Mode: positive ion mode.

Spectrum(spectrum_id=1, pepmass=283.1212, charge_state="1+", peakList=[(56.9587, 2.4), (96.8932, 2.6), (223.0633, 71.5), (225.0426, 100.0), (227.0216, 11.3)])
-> Reads as siloxane background ion. Retention 2.8 min.

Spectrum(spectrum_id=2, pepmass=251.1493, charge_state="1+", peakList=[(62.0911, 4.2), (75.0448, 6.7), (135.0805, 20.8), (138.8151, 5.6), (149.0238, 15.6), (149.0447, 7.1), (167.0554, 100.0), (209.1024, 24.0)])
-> Unknown. The spectrum may be mixed. Retention 2.8 min.

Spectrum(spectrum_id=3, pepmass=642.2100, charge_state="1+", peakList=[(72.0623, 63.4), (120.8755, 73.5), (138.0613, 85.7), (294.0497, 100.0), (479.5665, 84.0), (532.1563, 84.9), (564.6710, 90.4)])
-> Reads as siloxane background ion. This scan alone may not settle the call. Retention 2.8 min.

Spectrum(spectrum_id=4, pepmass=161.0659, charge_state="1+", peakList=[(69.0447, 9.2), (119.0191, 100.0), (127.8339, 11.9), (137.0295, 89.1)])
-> Probably not a sample metabolite as such: magnesium adduct ion, MgC5H13O4+. This scan alone may not settle the call. Retention 2.8 min.

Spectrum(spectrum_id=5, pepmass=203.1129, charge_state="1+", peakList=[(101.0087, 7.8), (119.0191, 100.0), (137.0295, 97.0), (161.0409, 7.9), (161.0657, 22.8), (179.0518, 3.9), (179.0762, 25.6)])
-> Probably not a sample metabolite as such: magnesium adduct ion, MgC8H19O4+. Retention 2.8 min.

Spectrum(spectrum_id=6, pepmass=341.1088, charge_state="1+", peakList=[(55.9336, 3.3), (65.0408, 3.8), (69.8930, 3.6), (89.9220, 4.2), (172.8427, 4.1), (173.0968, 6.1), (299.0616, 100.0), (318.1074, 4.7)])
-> Reads as siloxane background ion. Retention 2.8 min.

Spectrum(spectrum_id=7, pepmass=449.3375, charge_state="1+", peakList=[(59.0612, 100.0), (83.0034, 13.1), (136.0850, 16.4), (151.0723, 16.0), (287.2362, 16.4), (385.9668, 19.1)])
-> Ion formula probably C26H45N2O4+. This scan alone may not settle the call. Retention 2.8 min.

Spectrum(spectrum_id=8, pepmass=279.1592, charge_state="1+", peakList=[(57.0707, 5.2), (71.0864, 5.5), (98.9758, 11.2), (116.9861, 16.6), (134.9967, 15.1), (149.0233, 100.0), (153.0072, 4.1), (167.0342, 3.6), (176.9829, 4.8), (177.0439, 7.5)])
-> Peaks explained: 149.0233 C8H5O3+, 71.0864 C5H11+. [M+H]+ of C16H22O4; best candidate, uncertain: MEHP, CCCCC(CC)COC(=O)c1ccccc1C(=O)O. Likely class: Benzene and substituted derivatives. Retention 2.8 min.
Possible structures for C16H22O4 [M+H]+ (probability): 0.55 MEHP, CCCCC(CC)COC(=O)c1ccccc1C(=O)O | 0.08 Dibutyl phthalate, CCCCOC(=O)c1ccccc1C(=O)OCCCC | 0.06 Octyl hydrogen phthalate, CCCCCCCCOC(=O)c1ccccc1C(=O)O | 0.04 Diisobutyl phthalate, CC(C)COC(=O)c1ccccc1C(=O)OCC(C)C | 0.27 not listed

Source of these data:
Organism: Homo sapiens
MS platform: Thermo Scientific Q Exactive Orbitrap
Sample: treatment: intracerebroventricular transplantation of allogeneic neural stem cells; material: cerebrospinal fluid; time: run-in start (before transplantation); method: lipidomics positive mode; clinical group: secondary progressive multiple sclerosis; time group: START
Title: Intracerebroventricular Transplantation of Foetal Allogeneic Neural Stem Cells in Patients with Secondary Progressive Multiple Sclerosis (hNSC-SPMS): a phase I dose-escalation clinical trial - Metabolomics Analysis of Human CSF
